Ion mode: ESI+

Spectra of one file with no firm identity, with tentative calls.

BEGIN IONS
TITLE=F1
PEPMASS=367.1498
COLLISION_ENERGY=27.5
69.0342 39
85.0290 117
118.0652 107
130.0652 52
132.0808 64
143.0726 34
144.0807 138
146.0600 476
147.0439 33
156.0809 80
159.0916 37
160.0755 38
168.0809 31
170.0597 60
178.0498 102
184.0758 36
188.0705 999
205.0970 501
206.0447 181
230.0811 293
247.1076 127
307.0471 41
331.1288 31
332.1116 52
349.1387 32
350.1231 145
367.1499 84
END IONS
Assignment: [M+H]+ of C17H22N2O7; a weak lead is 1-beta-D-Glucopyranosyl-L-tryptophan, NC(Cc1cn(C2OC(CO)C(O)C(O)C2O)c2ccccc12)C(=O)O or something close to it.
Possible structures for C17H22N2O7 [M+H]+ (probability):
- Tryptophan 2-C-mannoside, NC(Cc1c(C2OC(CO)C(O)C(O)C2O)[nH]c2ccccc12)C(=O)O: 29%
- 1-beta-D-Glucopyranosyl-L-tryptophan, NC(Cc1cn(C2OC(CO)C(O)C(O)C2O)c2ccccc12)C(=O)O: 9%
- NC(Cc1c[nH]c2ccccc12)C(=O)OC1C(O)OC(CO)C(O)C1O: 4%
- not listed: 58%
Assigned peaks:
- 85.0290: C4H5O2+
- 118.0652: C8H8N+
- 130.0652: C9H8N+
- 132.0808: C9H10N+
- 144.0807: C10H10N+
- 146.0600: C9H8NO+
- 156.0809: C11H10N+
- 170.0597: C11H8NO+
- 178.0498: C9H8NO3+
- 188.0705: C11H10NO2+
- 205.0970: C11H13N2O2+
- 206.0447: C10H8NO4+
- 230.0811: C13H12NO3+
- 247.1076: C13H15N2O3+
- 350.1231: C17H20NO7+ (NH3 lost)
- 367.1499: C17H23N2O7+ (precursor)

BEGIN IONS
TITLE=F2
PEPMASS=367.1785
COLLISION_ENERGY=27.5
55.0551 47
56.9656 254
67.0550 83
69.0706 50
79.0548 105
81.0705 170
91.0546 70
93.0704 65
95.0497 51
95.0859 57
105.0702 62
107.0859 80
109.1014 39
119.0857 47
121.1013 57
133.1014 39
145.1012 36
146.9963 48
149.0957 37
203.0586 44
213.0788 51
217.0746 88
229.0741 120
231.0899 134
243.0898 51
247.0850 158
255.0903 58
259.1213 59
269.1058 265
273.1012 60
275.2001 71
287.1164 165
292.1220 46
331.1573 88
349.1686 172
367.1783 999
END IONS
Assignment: Likely metal adduct ion.

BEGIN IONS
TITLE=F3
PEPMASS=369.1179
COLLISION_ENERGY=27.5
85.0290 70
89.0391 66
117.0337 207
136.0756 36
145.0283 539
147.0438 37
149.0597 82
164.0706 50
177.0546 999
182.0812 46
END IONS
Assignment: Tentatively 3-O-Feruloylquinic acid, COc1cc(C=CC(=O)OC2CC(O)(C(=O)O)CC(O)C2O)ccc1O (C17H20O9, [M+H]+).
Possible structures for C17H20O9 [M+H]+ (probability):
- 3-O-Feruloylquinic acid, COc1cc(C=CC(=O)OC2CC(O)(C(=O)O)CC(O)C2O)ccc1O: 66%
- COc1ccc(C=CC(=O)OC2CC(O)(C(=O)O)CC(O)C2O)cc1O: 8%
- 4-Feruloylquinic acid, COc1cc(C=CC(=O)OC2C(O)CC(O)(C(=O)O)CC2O)ccc1O: 4%
- not listed: 22%
Assigned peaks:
- 85.0290: C4H5O2+
- 89.0391: C7H5+
- 117.0337: C8H5O+
- 145.0283: C9H5O2+
- 149.0597: C9H9O2+
- 177.0546: C10H9O3+

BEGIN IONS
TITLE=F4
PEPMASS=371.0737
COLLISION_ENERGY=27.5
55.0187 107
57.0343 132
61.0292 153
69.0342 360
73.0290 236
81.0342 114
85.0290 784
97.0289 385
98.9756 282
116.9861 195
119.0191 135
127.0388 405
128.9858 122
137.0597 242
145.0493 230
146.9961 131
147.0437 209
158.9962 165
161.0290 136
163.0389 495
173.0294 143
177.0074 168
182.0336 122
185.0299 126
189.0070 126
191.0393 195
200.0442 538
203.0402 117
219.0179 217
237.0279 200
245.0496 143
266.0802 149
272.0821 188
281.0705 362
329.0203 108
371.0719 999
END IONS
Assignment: By mass alone: 127.0388 C6H7O3+, 97.0289 C5H5O2+, 85.0290 C4H5O2+, 73.0290 C3H5O2+. No formula scored well. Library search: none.

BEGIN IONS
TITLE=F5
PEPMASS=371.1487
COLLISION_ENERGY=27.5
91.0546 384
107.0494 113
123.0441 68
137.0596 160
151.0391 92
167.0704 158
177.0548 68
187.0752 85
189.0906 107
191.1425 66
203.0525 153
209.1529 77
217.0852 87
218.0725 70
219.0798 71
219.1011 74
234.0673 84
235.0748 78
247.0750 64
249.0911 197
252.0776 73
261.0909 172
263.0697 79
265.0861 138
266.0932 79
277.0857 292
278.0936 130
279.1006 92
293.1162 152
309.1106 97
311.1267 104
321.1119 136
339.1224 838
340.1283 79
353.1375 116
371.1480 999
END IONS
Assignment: [M+H-H2O]+ of C21H24O7; a weak lead is Medioresil, COc1cc(C2OCC3C(c4cc(OC)c(O)c(OC)c4)OCC23)ccc1O or something close to it.
Possible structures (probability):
- Medioresil, COc1cc(C2OCC3C(c4cc(OC)c(O)c(OC)c4)OCC23)ccc1O as [M+H-H2O]+: 37%
- COc1cc(C2OC(OC)C3C(c4ccc(O)c(OC)c4)OCC23)ccc1O as [M+H-H2O]+: 4%
- 11-Desacetoxywortmannin, COCC1OC(=O)c2coc3c2C1(C)C1=C(C3=O)C2CCC(=O)C2(C)CC1 as [M+H]+: 4%
- not listed: 55%
Assigned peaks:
- 91.0546: C7H7+
- 107.0494: C7H7O+
- 123.0441: C7H7O2+
- 137.0596: C8H9O2+
- 151.0391: C8H7O3+
- 167.0704: C9H11O3+
- 177.0548: C10H9O3+
- 187.0752: C12H11O2+
- 189.0906: C12H13O2+
- 191.1425: C13H19O+
- 217.0852: C13H13O3+
- 219.0798: C16H11O+
- 219.1011: C13H15O3+
- 234.0673: C16H10O2+•
- 235.0748: C16H11O2+
- 249.0911: C17H13O2+
- 261.0909: C18H13O2+
- 265.0861: C17H13O3+
- 277.0857: C18H13O3+ (C3H10O3 lost)
- 278.0936: C18H14O3+•
- 321.1119: C20H17O4+ (CH6O2 lost)
- 339.1224: C20H19O5+ (CH4O lost)
- 353.1375: C21H21O5+ (H2O lost)
- 371.1480: C21H23O6+ (precursor)

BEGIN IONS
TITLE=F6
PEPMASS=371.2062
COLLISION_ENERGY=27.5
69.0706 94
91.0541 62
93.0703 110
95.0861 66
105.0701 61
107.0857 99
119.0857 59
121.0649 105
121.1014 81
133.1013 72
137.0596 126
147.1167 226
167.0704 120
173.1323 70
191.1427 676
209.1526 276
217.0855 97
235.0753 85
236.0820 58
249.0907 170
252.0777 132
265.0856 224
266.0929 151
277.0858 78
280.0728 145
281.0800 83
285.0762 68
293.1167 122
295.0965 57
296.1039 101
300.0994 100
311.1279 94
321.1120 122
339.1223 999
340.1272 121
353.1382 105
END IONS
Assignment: Likely formula C19H30O7 ([M+H]+, ion C19H31O7+). Much of the strong signal is not assigned to this ion.

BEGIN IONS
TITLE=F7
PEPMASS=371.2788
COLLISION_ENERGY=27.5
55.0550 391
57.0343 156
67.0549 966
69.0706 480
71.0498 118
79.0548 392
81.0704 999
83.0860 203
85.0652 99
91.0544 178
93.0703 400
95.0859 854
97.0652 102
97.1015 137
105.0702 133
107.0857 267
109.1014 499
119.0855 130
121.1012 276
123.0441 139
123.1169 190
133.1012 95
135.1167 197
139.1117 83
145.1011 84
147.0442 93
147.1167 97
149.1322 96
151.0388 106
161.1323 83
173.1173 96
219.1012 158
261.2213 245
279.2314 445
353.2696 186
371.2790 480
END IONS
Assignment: Likely formula C21H38O5 ([M+H]+, ion C21H39O5+).
Assigned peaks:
- 55.0550: C4H7+
- 57.0343: C3H5O+
- 67.0549: C5H7+
- 69.0706: C5H9+
- 71.0498: C4H7O+
- 79.0548: C6H7+
- 81.0704: C6H9+
- 83.0860: C6H11+
- 85.0652: C5H9O+
- 91.0544: C7H7+
- 93.0703: C7H9+
- 95.0859: C7H11+
- 97.0652: C6H9O+
- 97.1015: C7H13+
- 105.0702: C8H9+
- 107.0857: C8H11+
- 109.1014: C8H13+
- 119.0855: C9H11+
- 121.1012: C9H13+
- 123.0441: C7H7O2+
- 123.1169: C9H15+
- 133.1012: C10H13+
- 135.1167: C10H15+
- 139.1117: C9H15O+
- 145.1011: C11H13+
- 147.0442: C9H7O2+
- 147.1167: C11H15+
- 149.1322: C11H17+
- 151.0388: C8H7O3+
- 161.1323: C12H17+
- 173.1173: C9H17O3+
- 261.2213: C18H29O+
- 279.2314: C18H31O2+ (C3H8O3 lost)
- 353.2696: C21H37O4+ (H2O lost)
- 371.2790: C21H39O5+ (precursor)

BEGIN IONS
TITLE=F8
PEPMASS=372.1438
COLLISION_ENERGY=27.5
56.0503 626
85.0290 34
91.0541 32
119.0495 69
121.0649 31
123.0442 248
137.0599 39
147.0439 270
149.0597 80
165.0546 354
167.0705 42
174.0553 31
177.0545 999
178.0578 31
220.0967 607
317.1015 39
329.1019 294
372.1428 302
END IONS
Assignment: Likely formula C20H21NO6 ([M+H]+, ion C20H22NO6+).
Assigned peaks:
- 56.0503: C3H6N+
- 119.0495: C8H7O+
- 123.0442: C7H7O2+
- 147.0439: C9H7O2+
- 149.0597: C9H9O2+
- 165.0546: C9H9O3+
- 167.0705: C9H11O3+
- 177.0545: C10H9O3+
- 220.0967: C12H14NO3+
- 329.1019: C18H17O6+ (C2H5N lost)
- 372.1428: C20H22NO6+ (precursor)

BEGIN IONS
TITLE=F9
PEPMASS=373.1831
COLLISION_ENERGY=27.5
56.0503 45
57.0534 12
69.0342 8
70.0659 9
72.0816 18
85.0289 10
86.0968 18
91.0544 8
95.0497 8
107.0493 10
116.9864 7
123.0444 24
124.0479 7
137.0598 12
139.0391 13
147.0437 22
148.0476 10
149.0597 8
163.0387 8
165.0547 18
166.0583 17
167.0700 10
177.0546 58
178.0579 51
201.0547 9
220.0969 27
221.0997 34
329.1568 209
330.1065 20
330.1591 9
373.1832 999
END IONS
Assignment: By mass alone: 139.0391 C7H7O3+, 137.0598 C8H9O2+, 123.0444 C7H7O2+, 86.0968 C5H12N+. No formula scored well. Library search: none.

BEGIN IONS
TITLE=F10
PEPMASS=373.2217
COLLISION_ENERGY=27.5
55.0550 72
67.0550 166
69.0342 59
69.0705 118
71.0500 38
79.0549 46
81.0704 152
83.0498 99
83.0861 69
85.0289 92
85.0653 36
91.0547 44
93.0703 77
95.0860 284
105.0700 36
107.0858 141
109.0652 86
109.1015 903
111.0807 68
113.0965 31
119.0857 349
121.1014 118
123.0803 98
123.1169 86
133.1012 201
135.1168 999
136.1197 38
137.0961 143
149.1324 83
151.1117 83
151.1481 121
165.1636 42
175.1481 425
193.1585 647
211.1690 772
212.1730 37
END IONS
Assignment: Likely formula C19H32O7 ([M+H]+, ion C19H33O7+). Class: Fatty Acyls.
Possible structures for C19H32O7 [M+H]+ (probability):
- CC1=CC(=O)CC(C)(C)C1CCC(C)OC1OC(CO)C(O)C(O)C1O: 12%
- not listed: 88%
Assigned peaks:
- 55.0550: C4H7+
- 67.0550: C5H7+
- 69.0342: C4H5O+
- 69.0705: C5H9+
- 79.0549: C6H7+
- 81.0704: C6H9+
- 83.0498: C5H7O+
- 83.0861: C6H11+
- 85.0289: C4H5O2+
- 91.0547: C7H7+
- 93.0703: C7H9+
- 95.0860: C7H11+
- 107.0858: C8H11+
- 109.0652: C7H9O+
- 109.1015: C8H13+
- 111.0807: C7H11O+
- 119.0857: C9H11+
- 121.1014: C9H13+
- 123.0803: C8H11O+
- 123.1169: C9H15+
- 133.1012: C10H13+
- 135.1168: C10H15+
- 137.0961: C9H13O+
- 149.1324: C11H17+
- 151.1117: C10H15O+
- 151.1481: C11H19+
- 165.1636: C12H21+
- 175.1481: C13H19+
- 193.1585: C13H21O+
- 211.1690: C13H23O2+

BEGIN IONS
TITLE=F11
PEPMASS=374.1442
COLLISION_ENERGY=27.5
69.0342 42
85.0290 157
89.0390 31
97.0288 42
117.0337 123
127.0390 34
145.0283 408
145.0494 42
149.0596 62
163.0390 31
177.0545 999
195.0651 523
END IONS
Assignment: [M+NH4]+ of C16H20O9; a weak lead is COc1cc(C=CC(=O)O)ccc1OC1OC(CO)C(O)C(O)C1O or something close to it. Class: Organooxygen compounds.
Possible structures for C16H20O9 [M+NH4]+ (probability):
- COc1cc(C=CC(=O)O)ccc1OC1OC(CO)C(O)C(O)C1O: 61%
- Feruloyl Hexoside, COc1cc(C=CC(=O)OC2OC(CO)C(O)C(O)C2O)ccc1O: 12%
- not listed: 27%
Assigned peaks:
- 69.0342: C4H5O+
- 85.0290: C4H5O2+
- 97.0288: C5H5O2+
- 117.0337: C8H5O+
- 145.0283: C9H5O2+
- 145.0494: C6H9O4+
- 149.0596: C9H9O2+
- 177.0545: C10H9O3+
- 195.0651: C10H11O4+

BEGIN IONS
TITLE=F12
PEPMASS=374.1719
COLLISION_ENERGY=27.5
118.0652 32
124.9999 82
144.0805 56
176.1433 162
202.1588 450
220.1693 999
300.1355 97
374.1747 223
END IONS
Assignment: By mass alone: 144.0805 C10H10N+. Formula candidates: C17H29NO6P+ (score 0.14, explains 90%). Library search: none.

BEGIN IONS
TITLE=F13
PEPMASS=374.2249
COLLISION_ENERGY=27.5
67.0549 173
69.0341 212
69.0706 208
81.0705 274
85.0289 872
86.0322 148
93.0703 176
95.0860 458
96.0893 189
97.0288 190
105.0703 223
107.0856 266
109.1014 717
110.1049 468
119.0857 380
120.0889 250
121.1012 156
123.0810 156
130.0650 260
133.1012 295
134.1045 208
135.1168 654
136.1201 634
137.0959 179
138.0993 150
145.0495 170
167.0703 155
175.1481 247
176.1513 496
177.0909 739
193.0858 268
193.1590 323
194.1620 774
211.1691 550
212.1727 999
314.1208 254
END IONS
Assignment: Precursor loses C6H10O5 to 212.1727, C6H12O6 to 194.1620. By mass alone: 145.0495 C6H9O4+, 137.0959 C9H13O+, 135.1168 C10H15+, 133.1012 C10H13+, 130.0650 C9H8N+, 123.0810 C8H11O+, 121.1012 C9H13+, 119.0857 C9H11+, 109.1014 C8H13+, 107.0856 C8H11+, 105.0703 C8H9+, 97.0288 C5H5O2+, 95.0860 C7H11+, 93.0703 C7H9+, 85.0289 C4H5O2+, 81.0705 C6H9+, 69.0341 C4H5O+. No formula scored well. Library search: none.

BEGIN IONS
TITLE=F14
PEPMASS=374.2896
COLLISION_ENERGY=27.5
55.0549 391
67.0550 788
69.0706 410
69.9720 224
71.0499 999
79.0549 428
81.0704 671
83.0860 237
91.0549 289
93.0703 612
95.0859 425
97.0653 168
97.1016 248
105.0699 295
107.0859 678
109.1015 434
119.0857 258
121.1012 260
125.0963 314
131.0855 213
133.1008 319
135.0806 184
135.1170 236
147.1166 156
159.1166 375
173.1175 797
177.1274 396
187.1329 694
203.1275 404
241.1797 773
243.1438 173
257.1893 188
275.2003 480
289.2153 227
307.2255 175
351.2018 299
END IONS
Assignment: Likely formula C20H36O5 ([M+NH4]+, ion C20H40NO5+).
Assigned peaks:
- 55.0549: C4H7+
- 67.0550: C5H7+
- 69.0706: C5H9+
- 71.0499: C4H7O+
- 79.0549: C6H7+
- 81.0704: C6H9+
- 83.0860: C6H11+
- 91.0549: C7H7+
- 93.0703: C7H9+
- 95.0859: C7H11+
- 97.0653: C6H9O+
- 97.1016: C7H13+
- 105.0699: C8H9+
- 107.0859: C8H11+
- 109.1015: C8H13+
- 119.0857: C9H11+
- 121.1012: C9H13+
- 125.0963: C8H13O+
- 131.0855: C10H11+
- 133.1008: C10H13+
- 135.0806: C9H11O+
- 135.1170: C10H15+
- 147.1166: C11H15+
- 159.1166: C12H15+
- 173.1175: C9H17O3+
- 177.1274: C12H17O+
- 187.1329: C10H19O3+
- 203.1275: C10H19O4+
- 241.1797: C14H25O3+
- 257.1893: C18H25O+
- 275.2003: C18H27O2+ (C2H13NO3 lost)
- 289.2153: C19H29O2+ (CH11NO3 lost)

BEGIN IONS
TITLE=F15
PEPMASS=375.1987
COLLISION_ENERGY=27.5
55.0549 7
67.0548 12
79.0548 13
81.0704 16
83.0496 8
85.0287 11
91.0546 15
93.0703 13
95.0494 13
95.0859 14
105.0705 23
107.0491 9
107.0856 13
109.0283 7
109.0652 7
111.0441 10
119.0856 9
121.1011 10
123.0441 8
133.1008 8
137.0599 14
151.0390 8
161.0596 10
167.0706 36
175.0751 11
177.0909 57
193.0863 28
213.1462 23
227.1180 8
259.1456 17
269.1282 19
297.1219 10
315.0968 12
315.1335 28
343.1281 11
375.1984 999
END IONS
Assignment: Precursor loses C6H10O5 to 213.1462. By mass alone: 167.0706 C9H11O3+, 137.0599 C8H9O2+, 133.1008 C10H13+, 123.0441 C7H7O2+, 121.1011 C9H13+, 119.0856 C9H11+, 111.0441 C6H7O2+, 109.0652 C7H9O+, 109.0283 C6H5O2+, 107.0856 C8H11+, 107.0491 C7H7O+, 105.0705 C8H9+, 95.0859 C7H11+, 95.0494 C6H7O+, 93.0703 C7H9+, 91.0546 C7H7+, 85.0287 C4H5O2+, 83.0496 C5H7O+, 81.0704 C6H9+, 79.0548 C6H7+, 67.0548 C5H7+. Formula candidates: C22H31O3S+ (score 0.27, explains 70%); C16H32NaO8+ (score 0.09, explains 76%). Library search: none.

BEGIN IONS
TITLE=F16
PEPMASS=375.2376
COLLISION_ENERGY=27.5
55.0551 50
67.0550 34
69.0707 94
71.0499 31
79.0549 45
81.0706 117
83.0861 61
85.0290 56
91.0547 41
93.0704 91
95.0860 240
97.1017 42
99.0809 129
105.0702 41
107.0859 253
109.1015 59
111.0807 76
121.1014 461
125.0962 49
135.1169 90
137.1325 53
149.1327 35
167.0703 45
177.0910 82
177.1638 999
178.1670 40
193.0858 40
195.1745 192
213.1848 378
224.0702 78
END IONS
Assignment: [M+H]+ of C19H34O7; a weak lead is Tsangane L 3-glucoside, CC1=C(CCC(C)O)C(C)(C)CC(OC2OC(CO)C(O)C(O)C2O)C1 or something close to it.
Possible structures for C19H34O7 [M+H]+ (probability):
- Tsangane L 3-glucoside, CC1=C(CCC(C)O)C(C)(C)CC(OC2OC(CO)C(O)C(O)C2O)C1: 33%
- CC1=C(CCC(C)OC2OC(CO)C(O)C(O)C2O)C(C)(C)CC(O)C1: 12%
- not listed: 55%
Assigned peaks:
- 55.0551: C4H7+
- 69.0707: C5H9+
- 79.0549: C6H7+
- 81.0706: C6H9+
- 83.0861: C6H11+
- 85.0290: C4H5O2+
- 91.0547: C7H7+
- 93.0704: C7H9+
- 95.0860: C7H11+
- 97.1017: C7H13+
- 99.0809: C6H11O+
- 105.0702: C8H9+
- 107.0859: C8H11+
- 109.1015: C8H13+
- 111.0807: C7H11O+
- 121.1014: C9H13+
- 125.0962: C8H13O+
- 135.1169: C10H15+
- 137.1325: C10H17+
- 167.0703: C9H11O3+
- 177.0910: C11H13O2+
- 177.1638: C13H21+
- 193.0858: C11H13O3+
- 195.1745: C13H23O+
- 213.1848: C13H25O2+
